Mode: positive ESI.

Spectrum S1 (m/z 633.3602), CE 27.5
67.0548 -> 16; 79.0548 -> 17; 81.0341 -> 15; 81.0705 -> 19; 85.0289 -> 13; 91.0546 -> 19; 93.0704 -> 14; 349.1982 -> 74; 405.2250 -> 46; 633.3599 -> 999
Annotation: C33H54NaO10+; most likely C33H54O10 as [M+Na]+. No structure assigned. Confidence 0.85.
Annotated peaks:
  67.0548 C5H7+
  79.0548 C6H7+
  81.0341 C5H5O+
  81.0705 C6H9+
  85.0289 C4H5O2+
  91.0546 C7H7+
  93.0704 C7H9+
  349.1982 C18H30NaO5+
  405.2250 C21H34NaO6+
  633.3599 C33H54NaO10+ precursor

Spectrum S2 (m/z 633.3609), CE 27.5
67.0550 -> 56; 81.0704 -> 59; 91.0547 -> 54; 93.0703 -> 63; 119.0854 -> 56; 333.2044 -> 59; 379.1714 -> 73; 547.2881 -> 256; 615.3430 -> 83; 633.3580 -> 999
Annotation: Fragments with one fitting formula: 119.0854 C9H11+, 93.0703 C7H9+, 91.0547 C7H7+, 81.0704 C6H9+, 67.0550 C5H7+. Possible markers: 91.0547 (benzyl or tropylium).

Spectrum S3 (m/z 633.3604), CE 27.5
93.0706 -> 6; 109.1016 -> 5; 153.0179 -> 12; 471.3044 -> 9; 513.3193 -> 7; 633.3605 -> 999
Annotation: Tentative composition C33H54NaO10+. Confidence 0.88.
Annotated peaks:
  93.0706 C7H9+
  109.1016 C8H13+
  153.0179 C7H5O4+
  513.3193 C29H46NaO6+
  633.3605 C33H54NaO10+ precursor

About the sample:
Study organism: Stachyurus yunnanensis
Acquired on: Q Exactive
Data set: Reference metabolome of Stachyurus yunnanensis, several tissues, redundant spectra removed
